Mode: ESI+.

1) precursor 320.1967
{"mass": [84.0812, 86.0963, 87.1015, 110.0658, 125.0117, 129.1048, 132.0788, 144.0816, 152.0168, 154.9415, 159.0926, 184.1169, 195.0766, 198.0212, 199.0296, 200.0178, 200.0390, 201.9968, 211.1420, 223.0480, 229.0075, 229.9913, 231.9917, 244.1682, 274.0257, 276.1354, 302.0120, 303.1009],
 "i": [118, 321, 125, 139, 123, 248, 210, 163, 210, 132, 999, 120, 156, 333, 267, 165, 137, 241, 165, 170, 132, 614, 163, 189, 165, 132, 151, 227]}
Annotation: Fragments with one fitting formula: 86.0963 C5H12N+. No confident formula. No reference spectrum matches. Observed at 1.8 min.

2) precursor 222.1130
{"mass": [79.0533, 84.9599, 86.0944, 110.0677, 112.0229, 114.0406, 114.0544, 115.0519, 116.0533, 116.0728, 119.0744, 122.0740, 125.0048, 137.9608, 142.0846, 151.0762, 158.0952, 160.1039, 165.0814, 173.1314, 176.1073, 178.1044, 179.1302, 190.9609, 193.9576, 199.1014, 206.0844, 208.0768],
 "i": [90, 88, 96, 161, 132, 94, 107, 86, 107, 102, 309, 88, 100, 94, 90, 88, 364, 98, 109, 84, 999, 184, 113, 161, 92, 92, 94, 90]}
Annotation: The ion is C12H16NO3+. This scan alone may not settle the call. Observed at 1.7 min.

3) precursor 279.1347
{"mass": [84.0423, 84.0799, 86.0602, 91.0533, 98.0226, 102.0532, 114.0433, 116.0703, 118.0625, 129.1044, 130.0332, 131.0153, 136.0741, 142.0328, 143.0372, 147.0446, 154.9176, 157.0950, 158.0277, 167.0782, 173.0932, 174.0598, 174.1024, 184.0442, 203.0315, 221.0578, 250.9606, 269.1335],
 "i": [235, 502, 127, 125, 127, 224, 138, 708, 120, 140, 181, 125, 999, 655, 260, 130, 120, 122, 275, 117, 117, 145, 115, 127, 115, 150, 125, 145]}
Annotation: The ion is C14H19N2O4+. This scan alone may not settle the call. Observed at 1.7 min.

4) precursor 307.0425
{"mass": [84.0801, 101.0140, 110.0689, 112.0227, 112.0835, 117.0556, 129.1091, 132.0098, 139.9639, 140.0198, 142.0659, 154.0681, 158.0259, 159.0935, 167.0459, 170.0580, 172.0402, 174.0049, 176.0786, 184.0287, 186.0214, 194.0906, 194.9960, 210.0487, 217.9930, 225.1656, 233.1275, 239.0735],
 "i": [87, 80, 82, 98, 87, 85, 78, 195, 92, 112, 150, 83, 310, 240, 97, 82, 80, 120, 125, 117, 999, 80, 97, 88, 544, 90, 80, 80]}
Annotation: Fragments with one fitting formula: 84.0801 C5H10N+. No confident formula. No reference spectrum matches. Observed at 1.6 min.

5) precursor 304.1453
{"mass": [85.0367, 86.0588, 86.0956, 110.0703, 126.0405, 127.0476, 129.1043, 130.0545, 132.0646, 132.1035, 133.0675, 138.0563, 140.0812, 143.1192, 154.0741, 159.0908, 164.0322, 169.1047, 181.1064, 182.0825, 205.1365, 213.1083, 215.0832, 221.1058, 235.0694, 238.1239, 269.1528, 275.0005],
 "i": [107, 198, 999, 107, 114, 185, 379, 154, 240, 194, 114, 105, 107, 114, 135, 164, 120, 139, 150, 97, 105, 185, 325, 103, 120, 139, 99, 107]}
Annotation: Fragments with one fitting formula: 140.0812 C6H10N3O+. No confident formula. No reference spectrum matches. Observed at 1.7 min.

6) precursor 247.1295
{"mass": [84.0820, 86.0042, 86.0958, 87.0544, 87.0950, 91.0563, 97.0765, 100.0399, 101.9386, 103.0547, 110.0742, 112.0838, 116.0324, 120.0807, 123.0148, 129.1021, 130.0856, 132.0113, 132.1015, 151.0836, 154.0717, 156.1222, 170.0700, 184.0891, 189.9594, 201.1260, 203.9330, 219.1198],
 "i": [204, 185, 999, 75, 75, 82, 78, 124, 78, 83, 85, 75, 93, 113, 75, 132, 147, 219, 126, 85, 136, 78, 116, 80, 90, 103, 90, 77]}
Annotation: C10H19N2O5+; most likely C10H18N2O5 as [M+H]+. No structure assigned. This scan alone may not settle the call. Estimated probability 0.93. Observed at 1.6 min.
Peaks: m/z 86.0958 C5H12N+ | m/z 87.0544 C3H7N2O+ | m/z 97.0765 C5H9N2+ | m/z 100.0399 C4H6NO2+ | m/z 103.0547 C8H7+ | m/z 120.0807 C8H10N+ | m/z 129.1021 C6H13N2O+ | m/z 130.0856 C6H12NO2+ | m/z 132.1015 C6H14NO2+
Candidates for C10H18N2O5 [M+H]+, with the chance of each: Asp-Ile, CCC(C)C(NC(=O)C(N)CC(=O)O)C(=O)O: 0.07 | aspartylleucine, CC(C)CC(NC(=O)C(N)CC(=O)O)C(=O)O: 0.04 | none of these: 0.89

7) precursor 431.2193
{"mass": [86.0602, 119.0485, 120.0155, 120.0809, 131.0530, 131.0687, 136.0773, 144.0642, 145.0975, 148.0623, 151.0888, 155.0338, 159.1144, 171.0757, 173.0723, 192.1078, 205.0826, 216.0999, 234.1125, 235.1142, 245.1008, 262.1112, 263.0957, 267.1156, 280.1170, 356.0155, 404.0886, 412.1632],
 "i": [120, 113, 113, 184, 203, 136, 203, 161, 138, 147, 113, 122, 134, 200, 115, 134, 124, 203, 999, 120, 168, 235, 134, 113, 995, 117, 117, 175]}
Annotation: Fragments with one fitting formula: 171.0757 C7H11N2O3+, 155.0338 C7H7O4+, 120.0809 C8H10N+, 119.0485 C8H7O+, 86.0602 C4H8NO+. No confident formula. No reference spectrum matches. Observed at 1.7 min.

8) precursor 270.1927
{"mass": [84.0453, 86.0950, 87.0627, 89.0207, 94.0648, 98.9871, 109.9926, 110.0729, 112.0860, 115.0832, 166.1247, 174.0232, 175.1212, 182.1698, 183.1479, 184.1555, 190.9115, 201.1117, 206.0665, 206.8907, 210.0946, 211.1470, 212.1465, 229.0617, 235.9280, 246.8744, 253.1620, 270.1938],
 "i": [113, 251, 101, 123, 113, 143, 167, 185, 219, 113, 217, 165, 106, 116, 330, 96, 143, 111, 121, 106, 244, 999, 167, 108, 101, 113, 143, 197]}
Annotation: Ion formula probably C12H24N5O2+. Much of the strong signal is not assigned to this ion. Observed at 1.7 min.

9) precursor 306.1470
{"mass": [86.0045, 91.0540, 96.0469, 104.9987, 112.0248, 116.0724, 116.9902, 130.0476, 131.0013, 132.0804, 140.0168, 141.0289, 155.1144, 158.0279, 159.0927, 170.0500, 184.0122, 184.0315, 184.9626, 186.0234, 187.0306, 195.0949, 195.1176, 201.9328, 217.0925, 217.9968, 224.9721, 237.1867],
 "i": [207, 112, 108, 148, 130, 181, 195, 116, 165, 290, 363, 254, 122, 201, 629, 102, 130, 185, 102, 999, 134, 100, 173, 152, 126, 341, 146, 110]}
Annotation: Fragments with one fitting formula: 132.0804 C9H10N+, 91.0540 C7H7+. No confident formula. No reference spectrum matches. Observed at 1.6 min.

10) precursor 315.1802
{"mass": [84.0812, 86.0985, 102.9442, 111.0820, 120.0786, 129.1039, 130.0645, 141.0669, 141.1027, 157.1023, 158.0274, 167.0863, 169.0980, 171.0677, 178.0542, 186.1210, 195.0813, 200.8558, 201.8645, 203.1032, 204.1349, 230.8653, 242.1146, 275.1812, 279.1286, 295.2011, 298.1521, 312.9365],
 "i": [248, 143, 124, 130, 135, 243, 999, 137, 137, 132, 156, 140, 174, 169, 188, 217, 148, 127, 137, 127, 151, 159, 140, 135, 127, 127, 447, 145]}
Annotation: Losses from the precursor: NH3 to 298.1521. Fragments with one fitting formula: 130.0645 C9H8N+. No confident formula. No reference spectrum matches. Observed at 1.7 min.

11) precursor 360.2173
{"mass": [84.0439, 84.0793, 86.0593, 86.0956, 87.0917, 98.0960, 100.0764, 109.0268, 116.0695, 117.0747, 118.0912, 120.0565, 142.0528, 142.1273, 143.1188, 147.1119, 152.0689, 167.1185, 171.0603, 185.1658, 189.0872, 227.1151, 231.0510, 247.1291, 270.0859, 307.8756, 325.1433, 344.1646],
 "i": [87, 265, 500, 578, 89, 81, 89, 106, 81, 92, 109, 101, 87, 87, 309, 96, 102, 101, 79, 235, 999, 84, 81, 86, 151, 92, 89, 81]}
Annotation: Ion formula probably C21H30NO4+. Much of the strong signal is not assigned to this ion. Observed at 1.6 min.

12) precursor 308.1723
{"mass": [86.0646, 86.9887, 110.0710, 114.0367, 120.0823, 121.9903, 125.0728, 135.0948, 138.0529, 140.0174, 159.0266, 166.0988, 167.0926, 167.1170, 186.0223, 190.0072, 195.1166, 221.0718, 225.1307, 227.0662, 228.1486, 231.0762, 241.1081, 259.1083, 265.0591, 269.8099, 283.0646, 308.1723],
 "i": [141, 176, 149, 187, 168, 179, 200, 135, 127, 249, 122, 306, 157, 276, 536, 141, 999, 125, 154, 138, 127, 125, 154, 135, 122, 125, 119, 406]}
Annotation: Fragments with one fitting formula: 167.0926 C7H11N4O+, 110.0710 C5H8N3+. No confident formula. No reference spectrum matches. Observed at 1.5 min.

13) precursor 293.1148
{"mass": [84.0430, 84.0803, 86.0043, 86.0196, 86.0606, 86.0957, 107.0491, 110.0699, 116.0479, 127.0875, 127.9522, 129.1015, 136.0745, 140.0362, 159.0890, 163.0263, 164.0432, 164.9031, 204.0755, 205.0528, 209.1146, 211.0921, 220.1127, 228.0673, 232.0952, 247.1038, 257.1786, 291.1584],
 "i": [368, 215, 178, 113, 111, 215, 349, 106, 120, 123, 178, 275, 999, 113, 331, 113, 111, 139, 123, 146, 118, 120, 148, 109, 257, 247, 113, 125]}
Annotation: Fragments with one fitting formula: 107.0491 C7H7O+, 84.0803 C5H10N+. No confident formula. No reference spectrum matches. Observed at 1.5 min.

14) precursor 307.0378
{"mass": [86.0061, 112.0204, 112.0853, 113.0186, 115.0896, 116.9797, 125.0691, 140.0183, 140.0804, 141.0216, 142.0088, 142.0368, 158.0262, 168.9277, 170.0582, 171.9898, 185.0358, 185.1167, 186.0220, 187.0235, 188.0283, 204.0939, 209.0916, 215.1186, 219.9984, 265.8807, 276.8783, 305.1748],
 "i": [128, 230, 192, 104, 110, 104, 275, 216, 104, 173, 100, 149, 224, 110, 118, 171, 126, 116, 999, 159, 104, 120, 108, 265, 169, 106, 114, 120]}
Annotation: No confident formula. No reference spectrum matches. Observed at 1.6 min.

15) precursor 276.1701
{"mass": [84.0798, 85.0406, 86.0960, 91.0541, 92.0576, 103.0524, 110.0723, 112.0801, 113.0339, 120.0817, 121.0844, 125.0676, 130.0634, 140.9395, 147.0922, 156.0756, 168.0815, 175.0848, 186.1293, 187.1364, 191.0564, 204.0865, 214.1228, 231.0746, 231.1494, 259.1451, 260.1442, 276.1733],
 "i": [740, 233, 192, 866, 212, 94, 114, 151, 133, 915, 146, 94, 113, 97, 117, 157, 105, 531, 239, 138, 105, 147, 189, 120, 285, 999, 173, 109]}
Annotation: The ion is C15H22N3O2+. This scan alone may not settle the call. Observed at 1.6 min.

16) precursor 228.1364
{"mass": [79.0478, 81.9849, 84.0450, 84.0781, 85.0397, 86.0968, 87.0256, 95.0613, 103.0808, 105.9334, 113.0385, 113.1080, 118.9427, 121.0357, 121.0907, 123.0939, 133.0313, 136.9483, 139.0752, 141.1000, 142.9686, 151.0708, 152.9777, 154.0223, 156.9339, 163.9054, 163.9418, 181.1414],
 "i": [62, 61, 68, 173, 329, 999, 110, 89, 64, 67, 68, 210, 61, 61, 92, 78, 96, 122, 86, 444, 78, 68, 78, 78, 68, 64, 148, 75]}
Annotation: Fragments with one fitting formula: 113.0385 C9H5+. No confident formula. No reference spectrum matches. Observed at 1.7 min.

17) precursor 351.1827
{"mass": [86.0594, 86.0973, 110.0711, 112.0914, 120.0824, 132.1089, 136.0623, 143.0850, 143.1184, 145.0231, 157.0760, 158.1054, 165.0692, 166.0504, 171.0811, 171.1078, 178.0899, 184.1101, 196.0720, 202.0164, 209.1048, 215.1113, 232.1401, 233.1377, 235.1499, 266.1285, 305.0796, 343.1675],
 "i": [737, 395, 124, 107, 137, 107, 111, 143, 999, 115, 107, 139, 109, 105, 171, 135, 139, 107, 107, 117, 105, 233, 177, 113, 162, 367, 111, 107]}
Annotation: Ion formula probably C19H28ClN2O2+. This scan alone may not settle the call. Observed at 1.8 min.

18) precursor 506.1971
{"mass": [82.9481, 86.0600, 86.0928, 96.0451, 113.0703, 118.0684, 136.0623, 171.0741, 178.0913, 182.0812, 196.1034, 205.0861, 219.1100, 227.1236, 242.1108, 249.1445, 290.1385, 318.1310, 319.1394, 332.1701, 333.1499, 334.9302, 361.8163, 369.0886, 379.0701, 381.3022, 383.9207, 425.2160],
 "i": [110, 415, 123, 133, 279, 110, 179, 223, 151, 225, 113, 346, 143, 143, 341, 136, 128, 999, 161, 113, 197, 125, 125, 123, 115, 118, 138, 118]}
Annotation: Fragments with one fitting formula: 113.0703 C5H9N2O+, 86.0600 C4H8NO+. No confident formula. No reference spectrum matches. Observed at 1.5 min.

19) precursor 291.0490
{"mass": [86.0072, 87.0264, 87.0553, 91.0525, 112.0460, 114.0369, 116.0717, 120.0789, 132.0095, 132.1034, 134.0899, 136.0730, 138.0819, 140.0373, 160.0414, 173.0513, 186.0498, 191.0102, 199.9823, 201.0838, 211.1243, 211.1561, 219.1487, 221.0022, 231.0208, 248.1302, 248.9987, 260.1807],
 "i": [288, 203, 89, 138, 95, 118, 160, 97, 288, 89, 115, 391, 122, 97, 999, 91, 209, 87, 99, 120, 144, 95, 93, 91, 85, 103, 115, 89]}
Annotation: Fragments with one fitting formula: 87.0553 C3H7N2O+. No confident formula. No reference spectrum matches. Observed at 1.6 min.

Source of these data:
Source: Oribacterium sinus
MS platform: maXis
Study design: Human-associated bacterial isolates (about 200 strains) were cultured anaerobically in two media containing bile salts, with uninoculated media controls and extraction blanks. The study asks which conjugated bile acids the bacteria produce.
Time: 72 h anaerobic incubation
Medium: fecal culture medium with bile salts
Strain: Oribacterium sinus F0268
Method: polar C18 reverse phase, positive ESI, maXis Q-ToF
Extract: methanol
Material: bacterial culture
Title: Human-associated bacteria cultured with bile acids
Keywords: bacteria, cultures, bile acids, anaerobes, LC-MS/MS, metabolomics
